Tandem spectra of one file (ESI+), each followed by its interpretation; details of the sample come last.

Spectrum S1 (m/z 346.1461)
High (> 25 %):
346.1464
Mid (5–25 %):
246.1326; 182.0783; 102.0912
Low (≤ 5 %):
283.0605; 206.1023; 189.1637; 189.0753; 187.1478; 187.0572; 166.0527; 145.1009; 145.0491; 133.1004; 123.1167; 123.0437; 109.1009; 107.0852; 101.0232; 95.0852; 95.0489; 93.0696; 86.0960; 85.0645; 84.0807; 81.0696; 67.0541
Fragments with one fitting formula: 145.0491 C6H9O4+, 123.1167 C9H15+, 123.0437 C7H7O2+, 109.1009 C8H13+, 102.0912 C5H12NO+, 101.0232 C4H5O3+, 95.0852 C7H11+, 95.0489 C6H7O+, 85.0645 C5H9O+, 81.0696 C6H9+. Candidate ion formulas, none certain: C13H25NNaO8+ (95% of fragment height). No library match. Retention time: 0.6 min.

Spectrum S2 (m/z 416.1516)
High (> 25 %):
416.1514 [C16H27NNaO10+ precursor]; 271.0782 [C10H16NaO7+ (loss of C6H11NO3)]
Mid (5–25 %):
356.1304 [C14H23NNaO8+ (loss of C2H4O2)]; 168.0627 [C6H11NNaO3+]; 111.0438 [C6H7O2+]; 58.0653 [C3H8N+]
Low (≤ 5 %):
357.1335; 312.1699; 272.0823; 256.1806; 237.1066; 228.1223; 227.1388; 216.1222 [C10H18NO4+]; 211.0569 [C8H12NaO5+]; 202.1070 [C9H16NO4+]; 200.0912; 189.0748 [C8H13O5+]; 181.1327; 171.1490; 129.0542 [C6H9O3+]; 123.1165; 100.0753 [C5H10NO+]; 86.0962; 83.0490 [C5H7O+]; 81.0333; 72.0807; 69.0334 [C4H5O+]
Ion formula probably C16H27NNaO10+. Confidence 0.63. Retention time: 3.0 min.

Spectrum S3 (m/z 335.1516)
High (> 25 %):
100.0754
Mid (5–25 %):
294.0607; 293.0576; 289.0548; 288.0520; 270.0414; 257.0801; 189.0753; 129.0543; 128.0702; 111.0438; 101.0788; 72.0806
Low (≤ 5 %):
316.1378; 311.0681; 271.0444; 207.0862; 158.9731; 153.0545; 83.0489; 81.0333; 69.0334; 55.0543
Fragments with one fitting formula: 129.0543 C6H9O3+, 128.0702 C6H10NO2+, 111.0438 C6H7O2+, 100.0754 C5H10NO+, 72.0806 C4H10N+. No confident formula. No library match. Retention time: 1.0 min.

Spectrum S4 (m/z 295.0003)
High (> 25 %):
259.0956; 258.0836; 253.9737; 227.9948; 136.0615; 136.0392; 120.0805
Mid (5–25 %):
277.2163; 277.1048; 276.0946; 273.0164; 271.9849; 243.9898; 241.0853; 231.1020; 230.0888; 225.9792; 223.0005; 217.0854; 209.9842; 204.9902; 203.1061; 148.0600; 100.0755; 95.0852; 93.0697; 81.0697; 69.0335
Fragments with one fitting formula: 93.0697 C7H9+, 81.0697 C6H9+, 69.0335 C4H5O+. No confident formula. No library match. Retention time: 0.6 min.

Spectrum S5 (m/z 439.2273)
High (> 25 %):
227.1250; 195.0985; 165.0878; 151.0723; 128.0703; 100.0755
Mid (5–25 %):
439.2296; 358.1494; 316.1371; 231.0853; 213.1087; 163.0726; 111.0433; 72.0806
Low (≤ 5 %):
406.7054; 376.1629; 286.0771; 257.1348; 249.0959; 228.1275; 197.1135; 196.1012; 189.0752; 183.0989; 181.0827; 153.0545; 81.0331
Fragments with one fitting formula: 128.0703 C6H10NO2+, 111.0433 C6H7O2+, 100.0755 C5H10NO+, 72.0806 C4H10N+. No confident formula. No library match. Retention time: 2.5 min.

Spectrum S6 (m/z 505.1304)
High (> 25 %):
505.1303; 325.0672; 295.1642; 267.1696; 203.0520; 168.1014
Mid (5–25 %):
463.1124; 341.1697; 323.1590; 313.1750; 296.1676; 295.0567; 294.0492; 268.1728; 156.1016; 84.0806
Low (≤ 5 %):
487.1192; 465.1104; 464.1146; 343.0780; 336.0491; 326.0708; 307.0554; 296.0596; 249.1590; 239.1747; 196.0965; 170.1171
Neutral losses: C6H12O6 to 325.0672. Fragments with one fitting formula: 156.1016 C8H14NO2+, 84.0806 C5H10N+. Candidate ion formulas, none certain: C20H29N2O9S2+ (97% of fragment height). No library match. Retention time: 3.6 min.

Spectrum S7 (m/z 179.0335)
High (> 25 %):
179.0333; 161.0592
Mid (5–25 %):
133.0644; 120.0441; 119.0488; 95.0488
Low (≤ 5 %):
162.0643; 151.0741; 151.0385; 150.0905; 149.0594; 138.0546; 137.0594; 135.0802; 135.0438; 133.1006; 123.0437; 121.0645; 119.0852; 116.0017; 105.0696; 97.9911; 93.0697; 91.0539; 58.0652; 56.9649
C9H7O4+; most likely C9H6O4 as [M+H]+. No structure assigned. Retention time: 3.5 min.

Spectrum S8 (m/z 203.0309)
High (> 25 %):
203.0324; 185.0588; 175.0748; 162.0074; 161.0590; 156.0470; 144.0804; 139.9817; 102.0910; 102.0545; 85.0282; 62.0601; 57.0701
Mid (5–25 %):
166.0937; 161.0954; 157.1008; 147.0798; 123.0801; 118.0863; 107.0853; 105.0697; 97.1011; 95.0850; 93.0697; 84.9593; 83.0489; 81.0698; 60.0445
Ion formula probably C9H8NaO4+. This ion alone may not settle the call. Retention time: 2.0 min.

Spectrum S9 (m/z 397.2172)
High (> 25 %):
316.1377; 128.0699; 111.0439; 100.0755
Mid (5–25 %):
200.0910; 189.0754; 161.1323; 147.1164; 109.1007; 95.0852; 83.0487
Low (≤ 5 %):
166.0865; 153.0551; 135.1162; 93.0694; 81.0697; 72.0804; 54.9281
Candidate ion formulas, none certain: C16H33N2O9+ (90% of fragment height). Assuming C16H33N2O9+: fragments: 316.1377 C14H22NO7+, 200.0910 C9H14NO4+, 189.0754 C8H13O5+, 166.0865 C9H12NO2+, 161.1323 C12H17+, 153.0551 C8H9O3+, 147.1164 C11H15+, 135.1162 C10H15+, 128.0699 C6H10NO2+, 111.0439 C6H7O2+, 109.1007 C8H13+, 100.0755 C5H10NO+, 95.0852 C7H11+, 93.0694 C7H9+, 83.0487 C5H7O+, 81.0697 C6H9+, 72.0804 C4H10N+. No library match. Retention time: 1.1 min.

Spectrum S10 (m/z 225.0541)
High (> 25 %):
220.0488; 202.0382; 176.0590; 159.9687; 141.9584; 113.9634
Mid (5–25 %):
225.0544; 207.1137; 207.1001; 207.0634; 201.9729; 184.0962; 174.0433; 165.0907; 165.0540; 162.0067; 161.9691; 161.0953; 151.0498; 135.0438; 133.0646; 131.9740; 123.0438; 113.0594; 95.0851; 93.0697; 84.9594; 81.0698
Fragments with one fitting formula: 113.0594 C6H9O2+, 81.0698 C6H9+. No confident formula. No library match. Retention time: 0.7 min.

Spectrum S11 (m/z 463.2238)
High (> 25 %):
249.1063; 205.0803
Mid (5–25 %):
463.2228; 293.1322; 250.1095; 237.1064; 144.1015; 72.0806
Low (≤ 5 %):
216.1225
Fragments with one fitting formula: 144.1015 C7H14NO2+, 72.0806 C4H10N+. No confident formula. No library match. Retention time: 3.0 min.

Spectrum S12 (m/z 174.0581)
High (> 25 %):
132.0475 [C5H10NOS+ (loss of C2H2O)]; 104.0526 [C4H10NS+ (loss of C3H2O2)]
Mid (5–25 %):
174.0552; 150.0137; 122.0190; 109.1009; 87.0261 [C4H7S+ (loss of C3H5NO2)]; 86.0962 [C5H12N+ (loss of C2O2S)]; 70.0650 [C4H8N+ (loss of C3H4O2S)]; 67.0542 [C5H7+ (loss of C2H5NO2S)]
Low (≤ 5 %):
133.0511; 128.1067; 128.0526; 110.1042; 109.0646; 83.0853; 81.0697; 57.0700
C7H12NO2S+; most likely C7H11NO2S as [M+H]+. No structure assigned. Confidence 0.80. Retention time: 0.9 min.
Possible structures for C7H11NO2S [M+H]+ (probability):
  N-[(3R,4S)-4-methyl-2-oxothiolan-3-yl]acetamide, CC(=O)NC1C(=O)SCC1C, p=0.24
  none of these, p=0.76

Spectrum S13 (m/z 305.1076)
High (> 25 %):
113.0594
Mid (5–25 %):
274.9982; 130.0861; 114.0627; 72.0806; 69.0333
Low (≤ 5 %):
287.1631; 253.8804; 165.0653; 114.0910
Fragments with one fitting formula: 72.0806 C4H10N+, 69.0333 C4H5O+. Candidate ion formulas, none certain: C12H22N2O3PS+ (78% of fragment height). If right, neutral C12H21N2O3PS, [M+H]+. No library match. Retention time: 0.5 min.

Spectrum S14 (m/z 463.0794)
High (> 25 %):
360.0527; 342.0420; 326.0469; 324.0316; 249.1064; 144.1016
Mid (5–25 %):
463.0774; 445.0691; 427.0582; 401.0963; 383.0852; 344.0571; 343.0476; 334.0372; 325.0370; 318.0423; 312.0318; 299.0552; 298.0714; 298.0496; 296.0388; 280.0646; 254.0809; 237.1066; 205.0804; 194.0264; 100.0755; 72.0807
Neutral losses: H2O to 445.0691. Fragments with one fitting formula: 144.1016 C7H14NO2+, 100.0755 C5H10NO+, 72.0807 C4H10N+. No confident formula. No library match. Retention time: 2.9 min.

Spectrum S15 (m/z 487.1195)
High (> 25 %):
487.1198 [C22H24NaO11+ precursor]; 307.0569 [C16H12NaO5+ (loss of C6H12O6)]; 263.0673 [C15H12NaO3+]
Mid (5–25 %):
325.0670 [C16H14NaO6+ (loss of C6H10O5)]; 308.0602; 285.0751 [C16H13O5+]
Low (≤ 5 %):
469.1108; 264.0713
C22H24NaO11+; most likely C22H24O11 as [M+Na]+. No structure assigned. Confidence 0.87. Retention time: 2.9 min.
Possible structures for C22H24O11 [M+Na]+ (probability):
  COc1cc2c(c(OC3OC(CO)C(O)C(O)C3O)c1)Oc1ccccc1C(CC(=O)O)O2, p=0.15
  COc1cc(O)c2c(=O)cc(C3(O)C=CC(OC4OC(CO)C(O)C(O)C4O)C=C3)oc2c1, p=0.04
  none of these, p=0.81

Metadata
Organism or sample type: Alternaria
MS platform: Q Exactive
This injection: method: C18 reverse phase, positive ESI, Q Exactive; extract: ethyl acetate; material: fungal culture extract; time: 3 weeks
Project: Chemical and Genetic Fungal Diversity
Keywords: LCMS, ALTERNARIA
